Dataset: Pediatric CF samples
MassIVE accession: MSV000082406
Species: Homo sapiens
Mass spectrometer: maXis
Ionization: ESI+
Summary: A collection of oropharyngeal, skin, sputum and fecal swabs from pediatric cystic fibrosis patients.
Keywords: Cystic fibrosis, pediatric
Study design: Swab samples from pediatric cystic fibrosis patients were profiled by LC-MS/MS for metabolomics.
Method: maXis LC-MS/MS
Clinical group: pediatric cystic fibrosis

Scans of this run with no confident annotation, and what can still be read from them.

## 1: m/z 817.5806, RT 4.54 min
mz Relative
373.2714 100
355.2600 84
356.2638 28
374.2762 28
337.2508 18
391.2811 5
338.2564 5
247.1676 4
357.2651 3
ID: Composition C48H81O10+; not identified further. Another ion of the same compound would help confirm this.

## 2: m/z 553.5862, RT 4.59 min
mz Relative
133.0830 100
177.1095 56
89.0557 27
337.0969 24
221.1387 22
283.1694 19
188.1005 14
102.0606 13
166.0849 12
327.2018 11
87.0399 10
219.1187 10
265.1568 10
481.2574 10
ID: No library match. No formula scored well.

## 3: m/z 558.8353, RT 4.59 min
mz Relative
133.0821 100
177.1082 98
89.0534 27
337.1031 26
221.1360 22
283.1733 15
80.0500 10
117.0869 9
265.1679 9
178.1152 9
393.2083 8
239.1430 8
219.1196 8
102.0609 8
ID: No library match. No formula scored well. Small ions: 80.0500 C5H6N+.

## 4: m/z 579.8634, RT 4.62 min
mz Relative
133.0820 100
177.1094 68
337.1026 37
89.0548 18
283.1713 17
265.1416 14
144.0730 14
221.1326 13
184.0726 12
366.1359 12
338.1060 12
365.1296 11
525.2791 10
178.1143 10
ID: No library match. No formula scored well.

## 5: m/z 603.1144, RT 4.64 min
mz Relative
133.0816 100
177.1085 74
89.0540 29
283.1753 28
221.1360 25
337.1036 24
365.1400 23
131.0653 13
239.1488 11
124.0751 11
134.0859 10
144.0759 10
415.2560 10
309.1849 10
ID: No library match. No formula scored well. Small ions: 144.0759 C5H10N3O2+.

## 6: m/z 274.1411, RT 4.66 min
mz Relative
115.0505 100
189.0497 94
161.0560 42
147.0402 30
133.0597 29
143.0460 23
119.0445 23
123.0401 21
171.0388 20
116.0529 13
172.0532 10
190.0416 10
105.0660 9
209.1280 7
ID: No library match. No formula scored well.

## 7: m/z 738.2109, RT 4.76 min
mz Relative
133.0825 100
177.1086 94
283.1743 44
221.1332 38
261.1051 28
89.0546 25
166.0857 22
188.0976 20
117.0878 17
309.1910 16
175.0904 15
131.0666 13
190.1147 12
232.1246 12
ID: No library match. No formula scored well.

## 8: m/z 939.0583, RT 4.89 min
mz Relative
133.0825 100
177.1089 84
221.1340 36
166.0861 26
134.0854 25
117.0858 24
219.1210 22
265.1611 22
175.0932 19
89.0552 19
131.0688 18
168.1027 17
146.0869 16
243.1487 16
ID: Tentative composition C38H35Cl4N6O10S2+. Confidence 0.56.
Annotated peaks: 166.0861 C9H12NO2+ | 243.1487 C15H19N2O+

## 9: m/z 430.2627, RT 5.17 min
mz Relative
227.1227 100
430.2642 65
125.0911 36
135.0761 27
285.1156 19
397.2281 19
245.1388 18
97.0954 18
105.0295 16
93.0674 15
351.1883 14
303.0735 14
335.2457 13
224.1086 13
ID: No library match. No formula scored well.

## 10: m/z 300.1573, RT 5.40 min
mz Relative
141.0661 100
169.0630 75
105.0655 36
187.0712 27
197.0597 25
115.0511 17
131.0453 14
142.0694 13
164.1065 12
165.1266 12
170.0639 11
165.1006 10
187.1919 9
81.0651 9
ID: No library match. No formula scored well. Small ions: 164.1065 C10H14NO+, 105.0655 C3H9N2O2+.

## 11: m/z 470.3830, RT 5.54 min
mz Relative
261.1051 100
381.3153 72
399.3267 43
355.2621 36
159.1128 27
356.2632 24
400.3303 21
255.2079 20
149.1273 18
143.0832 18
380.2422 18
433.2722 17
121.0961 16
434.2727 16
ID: Tentative composition C27H52NO5+. Some main peaks are unassigned, so the spectrum may be mixed.

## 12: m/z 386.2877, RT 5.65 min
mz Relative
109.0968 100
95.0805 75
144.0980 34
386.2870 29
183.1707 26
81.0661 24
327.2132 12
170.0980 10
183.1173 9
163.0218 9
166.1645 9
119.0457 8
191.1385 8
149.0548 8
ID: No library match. No formula scored well. Mass differences fit C3H9N to 327.2132.

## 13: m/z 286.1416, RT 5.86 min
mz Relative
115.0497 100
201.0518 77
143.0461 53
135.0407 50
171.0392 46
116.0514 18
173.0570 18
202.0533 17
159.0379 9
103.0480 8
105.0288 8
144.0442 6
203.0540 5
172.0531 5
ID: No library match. No formula scored well.

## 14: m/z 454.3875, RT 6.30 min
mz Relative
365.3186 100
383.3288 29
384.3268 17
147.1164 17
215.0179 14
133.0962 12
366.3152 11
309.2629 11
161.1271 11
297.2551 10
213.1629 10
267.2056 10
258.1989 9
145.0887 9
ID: Tentatively 5beta-cholestane-3alpha,7alpha,12alpha,26-tetrol, CC(CO)CCCC(C)C1CCC2C3C(O)CC4CC(O)CCC4(C)C3CC(O)C12C or a related isomer (C27H48O4, [M+NH4]+). Likely class: Steroids and steroid derivatives. Confidence 0.58.
Annotated peaks: 147.1164 C11H15+ | 213.1629 C16H21+ | 365.3186 C27H41+ | 366.3152 C26H40N+ | 383.3288 C27H43O+ | 384.3268 C26H42NO+
Structure candidates for C27H48O4 [M+NH4]+, most likely first: 5beta-cholestane-3alpha,7alpha,12alpha,26-tetrol, CC(CO)CCCC(C)C1CCC2C3C(O)CC4CC(O)CCC4(C)C3CC(O)C12C (0.22) | Cholestane-3,7,12,25-tetrol, CC(CCCC(C)(C)O)C1CCC2C3C(O)CC4CC(O)CCC4(C)C3CC(O)C12C (0.09) | CC(C)CCC(O)C(C)C1CCC2C3C(O)CC4CC(O)CCC4(C)C3CC(O)C12C (0.05) | 5beta-Cholestane-3alpha,7alpha,12alpha,23-tetrol, CC(C)CC(O)CC(C)C1CCC2C3C(O)CC4CC(O)CCC4(C)C3CC(O)C12C (0.04) | other (0.60)

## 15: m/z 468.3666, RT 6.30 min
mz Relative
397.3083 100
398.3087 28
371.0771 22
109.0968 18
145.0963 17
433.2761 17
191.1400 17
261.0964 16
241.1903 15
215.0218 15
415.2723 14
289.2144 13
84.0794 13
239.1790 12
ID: Ion C27H50NO5+, likely [M+NH4]+ of C27H46O5; structure open. Some main peaks are unassigned, so the spectrum may be mixed.

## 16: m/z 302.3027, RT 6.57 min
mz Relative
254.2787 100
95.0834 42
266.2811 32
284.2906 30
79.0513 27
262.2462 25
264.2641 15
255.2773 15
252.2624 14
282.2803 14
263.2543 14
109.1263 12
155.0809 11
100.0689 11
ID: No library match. No formula scored well. Mass differences fit 2 H2O to 266.2811.

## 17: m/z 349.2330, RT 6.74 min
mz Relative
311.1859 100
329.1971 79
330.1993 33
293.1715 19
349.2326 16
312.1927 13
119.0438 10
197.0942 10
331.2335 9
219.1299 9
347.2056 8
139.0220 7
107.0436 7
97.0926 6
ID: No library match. No formula scored well. Mass differences fit C4H8 to 293.1715.

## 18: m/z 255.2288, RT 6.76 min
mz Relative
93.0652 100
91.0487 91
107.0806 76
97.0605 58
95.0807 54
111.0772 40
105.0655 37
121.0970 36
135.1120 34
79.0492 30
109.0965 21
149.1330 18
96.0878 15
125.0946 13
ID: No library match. No formula scored well.

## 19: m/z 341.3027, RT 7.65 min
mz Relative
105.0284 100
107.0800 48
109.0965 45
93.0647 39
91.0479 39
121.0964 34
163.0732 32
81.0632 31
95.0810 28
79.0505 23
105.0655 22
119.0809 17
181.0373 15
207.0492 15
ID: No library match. No formula scored well. Small ions: 121.0964 C4H13N2O2+, 119.0809 C4H11N2O2+, 105.0655 C3H9N2O2+.

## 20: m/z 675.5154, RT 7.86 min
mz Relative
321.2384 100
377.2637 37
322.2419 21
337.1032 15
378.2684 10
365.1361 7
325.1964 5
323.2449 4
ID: Tentative composition C39H72NaO7+. Confidence 0.50.
Annotated peaks: 321.2384 C18H34NaO3+ | 325.1964 C16H30NaO5+ | 377.2637 C21H38NaO4+

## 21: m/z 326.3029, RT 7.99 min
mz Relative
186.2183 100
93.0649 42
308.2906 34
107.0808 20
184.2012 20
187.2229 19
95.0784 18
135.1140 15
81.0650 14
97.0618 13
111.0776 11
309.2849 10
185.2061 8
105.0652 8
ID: Tentative composition C20H40NO2+. A better scan would help confirm this.

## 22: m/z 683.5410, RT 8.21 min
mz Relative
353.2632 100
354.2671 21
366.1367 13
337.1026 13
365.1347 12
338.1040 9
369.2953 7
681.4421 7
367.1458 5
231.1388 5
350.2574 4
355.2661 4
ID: Composition C38H76NaO8+; not identified further.

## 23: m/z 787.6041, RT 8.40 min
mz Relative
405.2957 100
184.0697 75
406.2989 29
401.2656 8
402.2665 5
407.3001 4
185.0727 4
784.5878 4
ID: Tentative composition C44H85NO8P+. What was isolated is the M+1 isotope of that ion.

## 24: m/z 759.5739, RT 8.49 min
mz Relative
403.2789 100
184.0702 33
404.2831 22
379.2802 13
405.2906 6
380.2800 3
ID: Tentative composition C42H81NO8P+. What was isolated is the M+1 isotope of that ion.

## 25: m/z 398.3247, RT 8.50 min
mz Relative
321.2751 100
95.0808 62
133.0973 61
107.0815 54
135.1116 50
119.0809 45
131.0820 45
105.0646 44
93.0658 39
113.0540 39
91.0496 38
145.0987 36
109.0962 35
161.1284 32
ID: Tentative composition C23H44NO4+. Some main peaks are unassigned, so the spectrum may be mixed.

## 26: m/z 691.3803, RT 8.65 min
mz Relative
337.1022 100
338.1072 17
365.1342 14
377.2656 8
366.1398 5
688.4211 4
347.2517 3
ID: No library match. Formula candidates: C33H59N2O11S+ (score 0.09, explains 86%).

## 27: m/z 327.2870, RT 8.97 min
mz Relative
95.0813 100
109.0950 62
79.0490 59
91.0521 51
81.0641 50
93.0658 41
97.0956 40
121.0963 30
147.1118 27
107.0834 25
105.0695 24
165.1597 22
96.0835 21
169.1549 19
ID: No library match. No formula scored well. Small ions: 121.0963 C4H13N2O2+, 105.0695 C8H9+.

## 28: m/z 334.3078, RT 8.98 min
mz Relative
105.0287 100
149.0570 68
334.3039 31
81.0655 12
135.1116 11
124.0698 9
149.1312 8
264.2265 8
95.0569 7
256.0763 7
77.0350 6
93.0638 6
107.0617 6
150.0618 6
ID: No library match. No formula scored well. Small ions: 149.1312 C11H17+.

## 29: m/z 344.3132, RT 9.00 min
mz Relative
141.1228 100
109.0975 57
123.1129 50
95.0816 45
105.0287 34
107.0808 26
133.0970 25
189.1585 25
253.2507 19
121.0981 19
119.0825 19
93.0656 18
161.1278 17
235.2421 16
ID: Tentative composition C20H42NO3+. A better scan would help confirm this. Some main peaks are unassigned, so the spectrum may be mixed.
